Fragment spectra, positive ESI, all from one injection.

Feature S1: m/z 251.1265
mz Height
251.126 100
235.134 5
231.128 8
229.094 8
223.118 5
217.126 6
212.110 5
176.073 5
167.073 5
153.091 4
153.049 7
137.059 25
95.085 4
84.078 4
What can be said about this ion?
Best ion formula, uncertain: C12H20NaO4+. Another ion of the same compound would help confirm this. Observed at 4.2 min.

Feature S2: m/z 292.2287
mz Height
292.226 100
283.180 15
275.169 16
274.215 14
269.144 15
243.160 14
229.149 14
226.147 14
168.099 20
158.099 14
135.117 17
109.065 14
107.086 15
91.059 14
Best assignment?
Best ion formula, uncertain: C18H30NO2+. Some main peaks are unassigned, so the spectrum may be mixed. Observed at 4.3 min.

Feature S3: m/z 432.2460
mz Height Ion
432.248 100 C21H35N3NaO5+ precursor
430.249 7
353.229 4
351.227 4
343.165 3 C17H24N2NaO4+ (C4H11NO lost)
336.196 3
335.196 12
289.193 8
228.105 5
204.104 4 C12H14NO2+
171.117 3 C13H15+
165.132 4
120.064 4 C4H10NO3+
91.054 3 C7H7+
Annotation?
Best ion formula, uncertain: C21H35N3NaO5+. A better scan would help confirm this. Observed at 4.3 min.

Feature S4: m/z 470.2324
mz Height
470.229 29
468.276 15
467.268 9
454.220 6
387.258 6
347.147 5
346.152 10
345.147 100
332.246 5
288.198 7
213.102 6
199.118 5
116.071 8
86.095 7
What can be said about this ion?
Low-mass fragments fit 116.071 C5H10NO2+, 86.095 C5H12N+. No confident formula. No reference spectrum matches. Observed at 4.3 min.

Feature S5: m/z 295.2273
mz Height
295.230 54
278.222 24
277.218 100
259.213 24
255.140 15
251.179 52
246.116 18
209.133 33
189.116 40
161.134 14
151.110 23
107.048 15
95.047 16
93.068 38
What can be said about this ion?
Composition C18H31O3+; not identified further. Some main peaks are unassigned, so the spectrum may be mixed. Observed at 4.4 min.

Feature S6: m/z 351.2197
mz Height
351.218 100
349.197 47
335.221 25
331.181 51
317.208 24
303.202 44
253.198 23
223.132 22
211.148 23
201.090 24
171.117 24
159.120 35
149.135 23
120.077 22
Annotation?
Composition C20H31O5+; not identified further. A better scan would help confirm this. Some main peaks are unassigned, so the spectrum may be mixed. Observed at 4.4 min.

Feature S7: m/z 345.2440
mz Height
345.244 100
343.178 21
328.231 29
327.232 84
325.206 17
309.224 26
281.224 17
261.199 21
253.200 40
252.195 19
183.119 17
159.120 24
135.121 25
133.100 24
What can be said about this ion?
Composition C22H33O3+; not identified further. Observed at 4.4 min.

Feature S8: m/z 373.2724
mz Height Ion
373.274 35 C24H37O3+ precursor
371.257 58
356.267 22
355.263 100 C24H35O2+ (H2O lost)
353.250 33
294.237 12
293.210 20 C18H29O3+ (C6H8 lost)
273.185 12 C18H25O2+ (C6H12O lost)
213.167 15
212.166 14
211.133 26 C12H19O3+ (C12H18 lost)
177.133 20
159.119 18 C12H15+
139.113 13 C9H15O+
Identity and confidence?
Composition C24H37O3+; not identified further. A better scan would help confirm this. Observed at 4.4 min.

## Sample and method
Species: Mus musculus
Acquired on: maXis
Sample: material: feces; extract: ethanol-water (9:1); treatment: high-fat diet; time: 6 months; health: NASH, obesity, CD8KO; strain: C57Bl/6; method: reverse phase C18, ESI positive, maXis Impact HD; genotype: Cd8a knockout; antibiotics: none
Dataset: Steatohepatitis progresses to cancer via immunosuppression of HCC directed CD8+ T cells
